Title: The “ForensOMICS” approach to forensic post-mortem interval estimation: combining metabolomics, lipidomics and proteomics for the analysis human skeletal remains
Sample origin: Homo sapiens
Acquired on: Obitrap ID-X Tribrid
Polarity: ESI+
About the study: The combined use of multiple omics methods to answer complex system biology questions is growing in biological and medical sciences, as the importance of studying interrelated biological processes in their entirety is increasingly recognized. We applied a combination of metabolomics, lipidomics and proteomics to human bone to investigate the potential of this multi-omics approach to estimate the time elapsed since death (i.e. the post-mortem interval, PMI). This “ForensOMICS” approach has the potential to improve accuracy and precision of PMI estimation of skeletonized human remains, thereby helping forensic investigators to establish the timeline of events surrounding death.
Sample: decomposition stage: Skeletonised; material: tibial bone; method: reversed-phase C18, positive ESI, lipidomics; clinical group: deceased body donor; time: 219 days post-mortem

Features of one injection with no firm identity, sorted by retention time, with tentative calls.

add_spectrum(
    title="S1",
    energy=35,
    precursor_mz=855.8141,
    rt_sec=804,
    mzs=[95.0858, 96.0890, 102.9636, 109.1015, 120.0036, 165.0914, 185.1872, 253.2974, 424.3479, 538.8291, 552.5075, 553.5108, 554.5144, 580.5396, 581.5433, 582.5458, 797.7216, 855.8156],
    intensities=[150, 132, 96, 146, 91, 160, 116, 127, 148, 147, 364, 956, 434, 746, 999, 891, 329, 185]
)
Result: Tentative composition C52H107N2O6+. Another ion of the same compound would help confirm this.

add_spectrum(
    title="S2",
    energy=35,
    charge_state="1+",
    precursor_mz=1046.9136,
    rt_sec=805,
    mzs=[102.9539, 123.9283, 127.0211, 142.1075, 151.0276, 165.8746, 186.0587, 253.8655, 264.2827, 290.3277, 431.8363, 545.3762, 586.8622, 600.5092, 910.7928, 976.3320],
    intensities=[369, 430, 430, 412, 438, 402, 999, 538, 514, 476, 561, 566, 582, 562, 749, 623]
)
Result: Tentative composition C68H120NO6+.

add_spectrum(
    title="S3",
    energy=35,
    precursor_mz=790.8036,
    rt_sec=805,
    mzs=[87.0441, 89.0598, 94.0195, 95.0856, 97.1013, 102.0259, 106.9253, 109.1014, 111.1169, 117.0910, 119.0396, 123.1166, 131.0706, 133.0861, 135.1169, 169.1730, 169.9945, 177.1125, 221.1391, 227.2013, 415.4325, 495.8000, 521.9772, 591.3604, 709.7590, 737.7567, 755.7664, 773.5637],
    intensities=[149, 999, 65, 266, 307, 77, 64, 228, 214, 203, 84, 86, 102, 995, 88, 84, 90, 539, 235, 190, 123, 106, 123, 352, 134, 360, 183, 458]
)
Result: Tentative composition C52H104NO3+. (p = 0.59) The spectrum may be mixed.
Annotated peaks: 87.0441 C4H7O2+ | 95.0856 C7H11+ | 97.1013 C7H13+ | 109.1014 C8H13+ | 111.1169 C8H15+ | 117.0910 C6H13O2+ | 123.1166 C9H15+ | 131.0706 C6H11O3+ | 135.1169 C10H15+ | 227.2013 C14H27O2+ | 709.7590 C51H97+ | 737.7567 C52H97O+ | 755.7664 C52H99O2+
